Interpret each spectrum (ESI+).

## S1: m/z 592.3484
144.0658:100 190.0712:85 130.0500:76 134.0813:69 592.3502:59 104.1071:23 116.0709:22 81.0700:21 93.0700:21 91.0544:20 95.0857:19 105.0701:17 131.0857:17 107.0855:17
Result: Tentative composition C32H50NO9+. A better scan would help confirm this. Estimated probability 0.80. RT 591 s.
Peak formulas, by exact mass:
81.0700 C6H9+
91.0544 C7H7+
93.0700 C7H9+
95.0857 C7H11+
104.1071 C5H14NO+
105.0701 C8H9+
107.0855 C8H11+
116.0709 C5H10NO2+
130.0500 C5H8NO3+
131.0857 C10H11+
134.0813 C5H12NO3+
144.0658 C6H10NO3+
190.0712 C7H12NO5+
592.3502 precursor

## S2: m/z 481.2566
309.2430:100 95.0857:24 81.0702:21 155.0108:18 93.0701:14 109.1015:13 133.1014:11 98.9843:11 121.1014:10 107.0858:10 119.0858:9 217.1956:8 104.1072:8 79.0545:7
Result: Likely the lipid LPG 16:2 (C22H41O9P, [M+H]+). Estimated probability 0.89. RT 593 s.
Peak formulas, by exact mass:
79.0545 C6H7+
81.0702 C6H9+
93.0701 C7H9+
95.0857 C7H11+
98.9843 H4O4P+
107.0858 C8H11+
109.1015 C8H13+
119.0858 C9H11+
121.1014 C9H13+
133.1014 C10H13+
155.0108 C3H8O5P+
217.1956 C16H25+
309.2430 C19H33O3+

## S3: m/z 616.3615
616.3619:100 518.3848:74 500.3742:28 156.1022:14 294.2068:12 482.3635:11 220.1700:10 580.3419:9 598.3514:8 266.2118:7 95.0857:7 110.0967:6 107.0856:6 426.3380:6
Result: Ranked ion formulas (unconfirmed): C33H55KNO7+ 0.27. Neutral losses: H2O to 598.3514, H3PO4 to 518.3848. Small ions: 156.1022 C8H14NO2+, 110.0967 C7H12N+, 107.0856 C8H11+, 95.0857 C7H11+. RT 594 s.

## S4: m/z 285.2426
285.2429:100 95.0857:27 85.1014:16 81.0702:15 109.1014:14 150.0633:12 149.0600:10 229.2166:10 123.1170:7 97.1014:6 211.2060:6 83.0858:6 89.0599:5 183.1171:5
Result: A weak lead: MG 14:0, C17H34O4, [M+H-H2O]+. Estimated probability 0.66. RT 594 s.
Peak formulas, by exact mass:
81.0702 C6H9+
83.0858 C6H11+
85.1014 C6H13+
95.0857 C7H11+
97.1014 C7H13+
109.1014 C8H13+
123.1170 C9H15+
211.2060 C14H27O+
229.2166 C14H29O2+
285.2429 precursor

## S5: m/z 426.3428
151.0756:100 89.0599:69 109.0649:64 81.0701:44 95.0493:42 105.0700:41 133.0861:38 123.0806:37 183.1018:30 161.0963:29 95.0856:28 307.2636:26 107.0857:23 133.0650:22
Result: Likely formula C21H44O7 ([M+NH4]+, ion C21H48NO7+). Likely class: Organooxygen compounds. A better scan would help confirm this. Estimated probability 0.88. RT 594 s.
Ranked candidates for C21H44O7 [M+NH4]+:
CCCCCCCCCOCCOCCOCCOCCOCCOCCO (18%)
not listed (82%)
Peak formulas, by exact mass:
81.0701 C6H9+
89.0599 C4H9O2+
95.0493 C6H7O+
95.0856 C7H11+
105.0700 C8H9+
107.0857 C8H11+
109.0649 C7H9O+
123.0806 C8H11O+
133.0650 C9H9O+
133.0861 C6H13O3+
151.0756 C9H11O2+
161.0963 C11H13O+
183.1018 C10H15O3+
307.2636 C20H35O2+

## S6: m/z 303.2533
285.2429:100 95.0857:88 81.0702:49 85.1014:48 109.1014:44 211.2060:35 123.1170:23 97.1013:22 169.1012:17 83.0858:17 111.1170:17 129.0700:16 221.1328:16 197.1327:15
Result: A weak lead: MG 14:0, C17H34O4, [M+H]+. Estimated probability 0.62. RT 595 s.
Peak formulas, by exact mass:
81.0702 C6H9+
83.0858 C6H11+
85.1014 C6H13+
95.0857 C7H11+
97.1013 C7H13+
109.1014 C8H13+
111.1170 C8H15+
123.1170 C9H15+
211.2060 C14H27O+
285.2429 C17H33O3+

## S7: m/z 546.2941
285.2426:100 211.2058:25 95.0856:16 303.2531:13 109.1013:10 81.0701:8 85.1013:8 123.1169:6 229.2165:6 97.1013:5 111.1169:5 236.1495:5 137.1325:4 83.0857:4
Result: A weak lead: SQMG 14:0, C23H44O11S, [M+NH4]+. Estimated probability 0.67. RT 598 s.
Peak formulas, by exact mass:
81.0701 C6H9+
85.1013 C6H13+
95.0856 C7H11+
97.1013 C7H13+
109.1013 C8H13+
111.1169 C8H15+
123.1169 C9H15+
211.2058 C14H27O+
229.2165 C14H29O2+
236.1495 C10H22NO5+
285.2426 C17H33O3+
303.2531 C17H35O4+

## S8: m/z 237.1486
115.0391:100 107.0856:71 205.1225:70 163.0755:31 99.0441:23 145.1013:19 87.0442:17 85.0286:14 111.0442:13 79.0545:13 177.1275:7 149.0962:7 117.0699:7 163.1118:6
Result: A weak lead: FA 13:4;O methyl ester, C14H20O3, [M+H]+. Estimated probability 0.81. RT 598 s.
Peak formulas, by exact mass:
79.0545 C6H7+
85.0286 C4H5O2+
87.0442 C4H7O2+
99.0441 C5H7O2+
107.0856 C8H11+
111.0442 C6H7O2+
115.0391 C5H7O3+
117.0699 C9H9+
145.1013 C11H13+
149.0962 C10H13O+
163.0755 C10H11O2+
163.1118 C11H15O+
177.1275 C12H17O+
205.1225 C13H17O2+

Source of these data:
Source given for the study: Ocean Environmental Samples
Mass spectrometer: Q Exactive
Study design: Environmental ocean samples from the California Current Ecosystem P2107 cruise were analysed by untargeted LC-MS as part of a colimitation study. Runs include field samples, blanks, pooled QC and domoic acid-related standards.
Run details: method: Q Exactive
Data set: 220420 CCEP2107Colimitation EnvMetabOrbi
